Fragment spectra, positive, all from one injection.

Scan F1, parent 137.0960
67.0545[86] = C5H7+ (loss of C4H6O); 81.0700[51] = C6H9+ (loss of C3H4O); 91.0542[65] = C7H7+ (loss of C2H6O); 94.0413[78] = C6H6O+•; 95.0855[47] = C7H11+ (loss of C2H2O); 109.1011[212] = C8H13+ (loss of CO); 119.0855[70] = C9H11+ (loss of H2O); 122.0361[275]; 122.0725[259] = C8H10O+•; 137.0959[999] = precursor
Interpretation: Likely formula C9H12O ([M+H]+, ion C9H13O+). Retention 3.2 min.
Candidates for C9H12O [M+H]+, with the chance of each: Mesitol, Cc1cc(C)c(O)c(C)c1: 0.40; 2,4,4-trimethylcyclohexa-2,5-dien-1-one, CC1=CC(C)(C)C=CC1=O: 0.20; 2,3,6-Trimethylphenol, Cc1ccc(C)c(O)c1C: 0.06; 3,4,5-trimethylphenol, Cc1cc(O)cc(C)c1C: 0.05; 2,3,5-trimethylphenol, Cc1cc(C)c(C)c(O)c1: 0.04; other: 0.25

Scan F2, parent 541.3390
98.0965[99] = C6H12N+; 112.1121[295] = C7H14N+; 129.1385[265] = C7H17N2+; 151.0750[122] = C9H11O2+; 155.1173[98] = C8H15N2O+; 191.0700[999] = C11H11O3+; 248.1284[207] = C14H18NO3+; 319.2002[92]; 377.2542[200] = C20H33N4O3+; 541.3397[587] = precursor
Interpretation: Likely formula C30H44N4O5 ([M+H]+, ion C30H45N4O5+). Retention 2.6 min.

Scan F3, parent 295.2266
99.0440[493] = C5H7O2+; 133.1009[320] = C10H13+; 149.1326[261] = C11H17+; 163.0753[419]; 173.1324[485]; 197.0120[999]; 201.1640[357] = C15H21+ (loss of C3H10O3); 215.0225[445]; 259.2062[263] = C18H27O+ (loss of 2 H2O); 267.0540[521]
Interpretation: Likely formula C18H30O3 ([M+H]+, ion C18H31O3+). Retention 3.4 min.

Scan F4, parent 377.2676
93.0699[654] = C7H9+; 99.0439[628] = C5H7O2+; 109.0646[500] = C7H9O+; 109.1013[834] = C8H13+; 125.0961[999] = C8H13O+; 127.1118[587] = C8H15O+; 151.0388[968] = C8H7O3+; 179.0699[488] = C10H11O3+; 327.1216[492]; 359.2652[805]
Interpretation: Likely formula C23H36O4 ([M+H]+, ion C23H37O4+). A better scan would help confirm this. Retention 3.7 min.

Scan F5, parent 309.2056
93.0699[478] = C7H9+; 99.0440[500] = C5H7O2+; 107.0855[489] = C8H11+; 109.0647[524] = C7H9O+; 148.0756[870]; 149.0790[999]; 153.0407[824]; 273.1849[533] = C18H25O2+ (loss of 2 H2O); 291.1948[835] = C18H27O3+ (loss of H2O); 309.2061[760] = precursor
Interpretation: Ion formula probably C18H29O4+. Retention 3.5 min.

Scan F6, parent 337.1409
95.0854[28] = C7H11+; 107.0491[39] = C7H7O+; 173.0573[93] = C9H10NaO2+; 187.0747[33] = C12H11O2+; 188.0829[37] = C12H12O2+•; 215.0697[34] = C13H11O3+; 309.1130[56]; 319.0966[34]; 319.1914[36]; 337.1410[999] = precursor
Interpretation: Ion formula probably C19H22NaO4+. Retention 4.0 min.

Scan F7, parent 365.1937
99.0438[33] = C5H7O2+; 123.0415[33] = C5H8NaO2+; 123.0802[23] = C8H11O+; 144.0806[157]; 166.0960[32]; 222.1483[50]; 249.1098[29] = C12H18NaO4+; 249.1463[79] = C13H22NaO3+; 347.1841[40]; 365.1926[999] = precursor
Interpretation: Likely formula C18H30O6 ([M+Na]+, ion C18H30NaO6+). A better scan would help confirm this. Retention 3.9 min.

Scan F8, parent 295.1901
71.0494[594] = C4H7O+; 99.0440[998] = C5H7O2+; 107.0855[422] = C8H11+; 125.0959[525] = C8H13O+; 133.1012[663] = C10H13+; 141.0909[441] = C8H13O2+; 149.1323[641] = C11H17+; 173.1324[999] = C13H17+; 201.1638[720] = C15H21+ (loss of C2H6O4); 259.2057[446]
Interpretation: Likely formula C17H26O4 ([M+H]+, ion C17H27O4+). Retention 3.4 min.

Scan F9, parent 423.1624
70.0652[9]; 99.0437[9] = C5H7O2+; 123.0413[25] = C5H8NaO2+; 153.0910[10] = C9H13O2+; 161.0968[8] = C11H13O+; 223.0934[9] = C10H16NaO4+; 256.1093[10]; 261.1089[39] = C13H18NaO4+; 301.1252[124] = C12H22NaO7+; 423.1611[999] = precursor
Interpretation: Ion formula probably C19H28NaO9+. Retention 3.7 min.

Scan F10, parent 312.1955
55.0547[58] = C4H7+; 71.0495[51] = C4H7O+; 101.0597[51] = C5H9O2+; 125.0961[97] = C8H13O+; 126.0993[72]; 151.0388[446]; 212.1434[365] = C15H18N+; 276.2044[52]; 294.2138[54]; 312.1951[999] = precursor
Interpretation: Ion formula probably C20H26NO2+. Retention 4.0 min.

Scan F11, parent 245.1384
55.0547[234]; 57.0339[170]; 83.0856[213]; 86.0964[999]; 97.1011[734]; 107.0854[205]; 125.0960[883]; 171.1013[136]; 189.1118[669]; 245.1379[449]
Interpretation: Mass differences fit C6H10O5 to 83.0856. By mass alone: 171.1013 C9H15O3+, 125.0960 C8H13O+, 107.0854 C8H11+, 97.1011 C7H13+, 86.0964 C5H12N+, 83.0856 C6H11+, 57.0339 C3H5O+, 55.0547 C4H7+. Commonly read as 86.0964 (leucine or isoleucine immonium), though other structures fit. Retention 3.1 min.

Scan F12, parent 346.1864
85.0284[200] = C4H5O2+; 97.0284[50] = C5H5O2+; 107.0491[999] = C7H7O+; 127.0390[65] = C6H7O3+; 145.0495[60] = C6H9O4+; 149.0961[332] = C10H13O+; 173.0592[56] = C11H9O2+; 215.1067[33]; 233.0808[31]; 265.1430[31]
Interpretation: Tentatively Rhododendrin, CC(CCc1ccc(O)cc1)OC1OC(CO)C(O)C(O)C1O or a related isomer (C16H24O7, [M+NH4]+). Likely class: Fatty Acyls. Retention 2.6 min.
Candidates for C16H24O7 [M+NH4]+, with the chance of each: Rhododendrin, CC(CCc1ccc(O)cc1)OC1OC(CO)C(O)C(O)C1O: 0.70; CC(O)CCc1ccc(OC2OC(CO)C(O)C(O)C2O)cc1: 0.06; other: 0.24

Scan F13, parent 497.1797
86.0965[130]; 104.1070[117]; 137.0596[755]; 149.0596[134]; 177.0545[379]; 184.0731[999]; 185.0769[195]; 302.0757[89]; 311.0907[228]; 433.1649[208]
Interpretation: Mass differences fit CH2O2 + H2O to 433.1649. By mass alone: 137.0596 C8H9O2+, 104.1070 C5H14NO+, 86.0965 C5H12N+. Retention 3.8 min.

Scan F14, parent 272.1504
120.0893[14]; 123.0440[15]; 165.0707[15]; 166.0726[45] = C6H8N5O+; 173.0693[135] = C8H7N5+•; 174.0777[123] = C8H8N5+ (piece *Cc1cnc2c3[nH]cnc3ncn12); 184.0833[25]; 211.0738[16] = C12H9N3O+•; 212.0782[27]; 272.1498[999] = precursor
Interpretation: [M+H]+ of C14H17N5O, probably 1,N6-4-Oxo-(2E)-nonenal-adenine, CCCCCC(=O)Cc1cnc2c3[nH]cnc3ncn12. A better scan would help confirm this. Retention 3.3 min.
Candidates for C14H17N5O [M+H]+, with the chance of each: 1,N6-4-Oxo-(2E)-nonenal-adenine, CCCCCC(=O)Cc1cnc2c3[nH]cnc3ncn12: 0.73; other: 0.27

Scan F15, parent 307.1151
70.0653[33]; 81.0697[25] = C6H9+; 84.0809[39]; 123.0804[39] = C8H11O+; 178.1601[26]; 207.1522[29]; 232.0704[401] = C11H13NaO4+•; 249.1096[76] = C12H18NaO4+ (loss of C2H2O2); 289.1412[90]; 307.1148[999] = precursor
Interpretation: Likely formula C14H20O6 ([M+Na]+, ion C14H20NaO6+). A better scan would help confirm this. Retention 2.7 min.
Candidates for C14H20O6 [M+Na]+, with the chance of each: COc1cc(C=CCO)cc(OC)c1OC(CO)CO: 0.43; other: 0.57

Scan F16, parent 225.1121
95.0491[210] = C6H7O+; 107.0490[319] = C7H7O+; 133.1011[247] = C10H13+ (loss of C2H4O4); 161.0960[500] = C11H13O+ (loss of CH2O2 + H2O); 171.0803[357] = C12H11O+ (loss of 3 H2O); 179.1065[389] = C11H15O2+ (loss of CH2O2); 189.0908[999] = C12H13O2+ (loss of 2 H2O); 207.1015[400] = C12H15O3+ (loss of H2O); 207.1374[441]; 225.1113[344] = precursor
Interpretation: Likely formula C12H16O4 ([M+H]+, ion C12H17O4+). Retention 3.2 min.

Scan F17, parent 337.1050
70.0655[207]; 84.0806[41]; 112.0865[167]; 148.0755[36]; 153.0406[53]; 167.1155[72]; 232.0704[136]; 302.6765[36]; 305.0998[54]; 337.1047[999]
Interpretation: By mass alone: 112.0865 C5H10N3+, 84.0806 C5H10N+, 70.0655 C4H8N+. Commonly read as 84.0806 (lysine or pipecolate immonium), 70.0655 (proline immonium), though other structures fit. Retention 2.8 min.

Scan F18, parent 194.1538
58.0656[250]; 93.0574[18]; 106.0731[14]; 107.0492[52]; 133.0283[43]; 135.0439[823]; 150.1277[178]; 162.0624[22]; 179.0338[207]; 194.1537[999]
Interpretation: Ion formula probably C12H20NO+. Retention 2.3 min.

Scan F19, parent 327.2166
59.0496[295] = C3H7O+; 93.0698[165] = C7H9+; 99.0440[198] = C5H7O2+; 109.0648[188] = C7H9O+; 125.0960[267] = C8H13O+; 131.0492[217] = C9H7O+; 133.0646[436] = C9H9O+; 137.0596[971] = C8H9O2+; 151.0751[224] = C9H11O2+; 163.0752[999] = C10H11O2+
Interpretation: Likely formula C18H30O5 ([M+H]+, ion C18H31O5+). Retention 3.5 min.
Candidates for C18H30O5 [M+H]+, with the chance of each: 11-(4-hydroxy-3-methoxyphenyl)undecane-1,7,9-triol, COc1cc(CCC(O)CC(O)CCCCCCO)ccc1O: 0.09; CCCCCCC(O)C(O)C(O)CCc1ccc(O)c(OC)c1 (in silico): 0.04; other: 0.87

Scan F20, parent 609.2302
159.0415[829] = C8H8NaO2+; 205.0467[133] = C9H10NaO4+; 245.0771[101]; 381.1318[68] = C22H21O6+; 382.1398[123] = C22H22O6+•; 394.1370[84]; 397.1265[239] = C20H22NaO7+; 412.1489[919] = C21H25NaO7+•; 413.1542[75]; 609.2302[999] = precursor
Interpretation: Tentatively COc1cc(CC2COC(c3cc(OC)c(OC(CO)C(O)c4ccc(O)c(OC)c4)c(OC)c3)C2CO)ccc1O or a related isomer (C31H38O11, [M+Na]+). Retention 3.8 min.
Candidates for C31H38O11 [M+Na]+, with the chance of each: COc1cc(CC2COC(c3cc(OC)c(OC(CO)C(O)c4ccc(O)c(OC)c4)c(OC)c3)C2CO)ccc1O: 0.25; COc1cc(C(O)C(CO)Oc2c(OC)cc(C3Oc4c(OC)cc(CCCO)cc4C3CO)cc2OC)ccc1O: 0.24; other: 0.51

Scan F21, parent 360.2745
59.0370[46]; 74.0603[999] = C3H8NO+; 173.1170[69] = C9H17O3+; 174.1486[195] = C9H20NO2+; 246.1700[197] = C12H24NO4+; 254.0894[77]; 300.1313[60]; 314.1100[52]; 328.1259[214]; 360.2752[155] = precursor
Interpretation: Ion formula probably C19H38NO5+. A better scan would help confirm this. Retention 3.9 min.

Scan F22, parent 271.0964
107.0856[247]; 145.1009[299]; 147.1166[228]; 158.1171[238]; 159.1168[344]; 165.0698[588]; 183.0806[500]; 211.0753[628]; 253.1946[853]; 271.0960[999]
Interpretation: Mass differences fit C2H4O2 to 211.0753. By mass alone: 145.1009 C11H13+, 107.0856 C8H11+. Retention 3.1 min.

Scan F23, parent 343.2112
59.0496[601] = C3H7O+; 81.0338[59] = C5H5O+; 107.0489[103] = C7H7O+; 131.0490[83] = C9H7O+; 140.0468[63]; 155.0699[82] = C8H11O3+; 161.0601[73] = C10H9O2+; 181.0493[999] = C9H9O4+; 189.0910[81]; 325.0909[61]
Interpretation: Ion formula probably C18H31O6+. This ion alone may not settle the call. Retention 3.8 min.

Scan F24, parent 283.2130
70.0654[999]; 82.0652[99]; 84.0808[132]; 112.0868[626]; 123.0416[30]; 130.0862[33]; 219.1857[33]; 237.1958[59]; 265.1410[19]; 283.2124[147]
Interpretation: Formula candidates: C14H27N4O2+ (92% of fragment height). By mass alone: 112.0868 C5H10N3+, 84.0808 C5H10N+, 82.0652 C5H8N+, 70.0654 C4H8N+. Commonly read as 70.0654 (proline immonium), though other structures fit. Retention 3.0 min.

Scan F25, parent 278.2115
57.0703[32] = C4H9+; 91.0542[24] = C7H7+; 119.0854[363] = C9H11+; 120.0806[52] = C8H10N+; 158.1173[36] = C8H16NO2+; 176.1434[23] = C12H18N+; 204.1382[248] = C13H18NO+ (loss of C4H10O); 222.1488[135] = C13H20NO2+ (loss of C4H8); 260.1653[28]; 278.2110[999] = precursor
Interpretation: Likely formula C17H27NO2 ([M+H]+, ion C17H28NO2+). Retention 3.3 min.

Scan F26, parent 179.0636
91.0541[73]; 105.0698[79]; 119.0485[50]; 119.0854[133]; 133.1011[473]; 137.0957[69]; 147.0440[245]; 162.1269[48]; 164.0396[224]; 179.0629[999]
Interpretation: By mass alone: 119.0854 C9H11+, 105.0698 C8H9+, 91.0541 C7H7+. Commonly read as 91.0541 (benzyl or tropylium), though other structures fit. Retention 2.3 min.

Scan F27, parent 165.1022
81.0698[78] = C6H9+ (loss of C3H4N2O); 95.0490[86] = C6H7O+ (loss of C3H6N2); 105.0700[83] = C8H9+ (loss of CH4N2O); 109.0647[94] = C7H9O+ (loss of C2H4N2); 119.0854[196]; 121.0283[161]; 123.0803[342] = C8H11O+ (loss of CH2N2); 137.0960[123]; 147.0803[173]; 165.1022[999] = precursor
Interpretation: Likely formula C9H12N2O ([M+H]+, ion C9H13N2O+). Retention 2.9 min.

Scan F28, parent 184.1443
55.0546[15]; 83.0856[42] = C6H11+; 100.1120[157] = C6H14N+ (loss of C3H4N2O); 114.1276[617] = C7H16N+ (loss of C2H2N2O); 138.0630[13]; 142.1223[7]; 156.1494[131] = C8H18N3+ (loss of CO); 184.1443[999] = precursor
Interpretation: Likely formula C9H17N3O ([M+H]+, ion C9H18N3O+). Likely class: Carboxylic acids and derivatives. Retention 2.4 min.
Candidates for C9H17N3O [M+H]+, with the chance of each: CCCCCC1C(=O)N=C(N)N1C (in silico): 0.16; other: 0.84

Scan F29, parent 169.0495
81.0335[66] = C5H5O+ (loss of C3H4O3); 93.0698[68]; 109.0284[281] = C6H5O2+ (loss of C2H4O2); 109.0649[68]; 111.0440[123] = C6H7O2+ (loss of C2H2O2); 111.0803[71]; 125.0956[67]; 126.0310[210] = C6H6O3+•; 141.0545[999] = C7H9O3+ (loss of CO); 169.0496[460] = precursor
Interpretation: Likely formula C8H8O4 ([M+H]+, ion C8H9O4+). Retention 2.9 min.
Candidates for C8H8O4 [M+H]+, with the chance of each: 2,6-Dimethoxyquinone, COC1=CC(=O)C=C(OC)C1=O: 0.30; 2,5-Dimethoxy-1,4-benzoquinone, COC1=CC(=O)C(OC)=CC1=O: 0.17; 4,5-dimethoxycyclohexa-3,5-diene-1,2-dione, COC1=CC(=O)C(=O)C=C1OC: 0.09; 3,5-dimethoxycyclohexa-3,5-diene-1,2-dione, COC1=CC(=O)C(=O)C(OC)=C1: 0.05; other: 0.39

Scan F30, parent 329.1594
85.0283[95] = C4H5O2+; 107.0491[999] = C7H7O+; 131.0491[50] = C9H7O+; 141.0661[64]; 149.0599[39]; 149.0961[197] = C10H13O+; 173.0596[125] = C11H9O2+; 215.0703[43] = C13H11O3+; 215.1060[48] = C14H15O2+; 233.0813[43] = C13H13O4+ (loss of C3H12O3)
Interpretation: Tentatively Rhododendrin, CC(CCc1ccc(O)cc1)OC1OC(CO)C(O)C(O)C1O or a related isomer (C16H24O7, [M+H]+). Retention 2.6 min.
Candidates for C16H24O7 [M+H]+, with the chance of each: Rhododendrin, CC(CCc1ccc(O)cc1)OC1OC(CO)C(O)C(O)C1O: 0.38; CC(O)CCc1ccc(OC2OC(CO)C(O)C(O)C2O)cc1: 0.06; other: 0.56

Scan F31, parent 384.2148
86.0965[210] = C5H12N+; 104.1069[999] = C5H14NO+; 107.0490[118] = C7H7O+; 123.0416[111]; 124.9997[66] = C2H6O4P+; 184.0733[995] = C5H15NO4P+; 201.1482[75] = C11H21O3+; 292.2288[138]; 366.2015[83]; 384.2129[283] = precursor
Interpretation: A weak lead: LPC 8:0, C16H34NO7P, [M+H]+. Retention 3.7 min.

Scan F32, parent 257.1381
57.0339[62] = C3H5O+; 105.0697[137] = C8H9+; 121.0647[110] = C8H9O+; 133.0647[600] = C9H9O+; 137.0596[999] = C8H9O2+; 137.1067[63]; 165.0908[321] = C10H13O2+ (loss of C3H8O3); 186.1477[58]; 195.1488[92]; 196.1326[62]
Interpretation: [M+H]+ of C13H20O5; best candidate, uncertain: 2-[4-(3-Hydroxypropyl)-2-methoxyphenoxy]-1,3-propanediol, COc1cc(CCCO)ccc1OC(CO)CO. Retention 2.3 min.
Candidates for C13H20O5 [M+H]+, with the chance of each: 2-[4-(3-Hydroxypropyl)-2-methoxyphenoxy]-1,3-propanediol, COc1cc(CCCO)ccc1OC(CO)CO: 0.63; other: 0.37

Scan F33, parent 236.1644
133.0882[15]; 136.0505[76]; 148.0504[228]; 149.0585[27]; 162.0661[15]; 190.1588[458] = C13H20N+ (loss of CH2O2); 192.1383[15]; 218.1287[521]; 218.1537[397] = C14H20NO+ (loss of H2O); 236.1644[999] = precursor
Interpretation: Ion formula probably C14H22NO2+. A better scan would help confirm this. Retention 3.0 min.

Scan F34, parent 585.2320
125.0593[72] = C7H9O2+; 151.0390[303] = C8H7O3+; 153.0546[272] = C8H9O3+; 253.0858[77] = C16H13O3+; 299.1273[107] = C18H19O4+; 313.1062[125] = C18H17O5+; 327.1223[450] = C19H19O5+; 331.1541[77] = C19H23O5+; 341.1366[73]; 359.1488[999] = C20H23O6+
Interpretation: Likely formula C31H36O11 ([M+H]+, ion C31H37O11+). Retention 4.0 min.
Candidates for C31H36O11 [M+H]+, with the chance of each: COc1cc(C(=O)C(CO)Oc2c(OC)cc(C3Oc4c(OC)cc(CCCO)cc4C3CO)cc2OC)ccc1O (in silico): 0.17; COC1=CC2(C=C(OC)C1=O)C(CO)C(c1ccc(O)c(OC)c1)OC2C(CO)Oc1ccc(C=CCO)cc1OC: 0.03; other: 0.80

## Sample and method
Source given for the study: environmental samples
MS platform: Q Exactive
Study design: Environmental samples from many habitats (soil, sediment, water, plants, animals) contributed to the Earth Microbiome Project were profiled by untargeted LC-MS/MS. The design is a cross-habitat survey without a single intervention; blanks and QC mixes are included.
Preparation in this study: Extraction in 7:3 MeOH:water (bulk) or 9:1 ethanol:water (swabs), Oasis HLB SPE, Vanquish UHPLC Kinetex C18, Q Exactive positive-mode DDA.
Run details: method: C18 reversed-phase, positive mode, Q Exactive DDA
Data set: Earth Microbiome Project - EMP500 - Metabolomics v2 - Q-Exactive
